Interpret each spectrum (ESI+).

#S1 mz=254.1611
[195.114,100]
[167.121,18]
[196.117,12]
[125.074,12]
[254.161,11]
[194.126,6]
Tentatively Verpacamide A, NC(N)=NCCCC1NC(=O)C2CCCN2C1=O or a related isomer (C11H19N5O2, [M+H]+). This scan alone may not settle the call. Retention 0.5 min.
Structure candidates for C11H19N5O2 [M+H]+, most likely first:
- Verpacamide A, NC(N)=NCCCC1NC(=O)C2CCCN2C1=O: 0.57
- none of these: 0.43
Fragment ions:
- 254.161: C11H20N5O2+ precursor
- 195.114: C10H15N2O2+ loss of CH5N3

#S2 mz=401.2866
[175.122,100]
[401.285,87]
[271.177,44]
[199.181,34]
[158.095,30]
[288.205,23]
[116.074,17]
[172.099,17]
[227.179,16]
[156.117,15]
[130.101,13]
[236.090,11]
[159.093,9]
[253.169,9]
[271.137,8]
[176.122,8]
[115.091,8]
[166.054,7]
No confident formula. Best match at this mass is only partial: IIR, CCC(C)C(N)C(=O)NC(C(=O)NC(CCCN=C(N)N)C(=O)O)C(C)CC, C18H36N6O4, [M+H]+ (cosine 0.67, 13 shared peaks). Retention 0.5 min.

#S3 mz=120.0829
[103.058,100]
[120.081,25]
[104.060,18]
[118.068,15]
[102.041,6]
Mass differences fit NH3 to 103.058. Formula candidates: C5H14NS+, score 0.46. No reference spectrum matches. Retention 0.4 min.

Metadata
Source given for the study: animalia
Acquired on: maXis
Preparation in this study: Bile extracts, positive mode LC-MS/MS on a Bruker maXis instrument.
Method: positive mode LC-MS/MS, maXis
Material: bile
Title: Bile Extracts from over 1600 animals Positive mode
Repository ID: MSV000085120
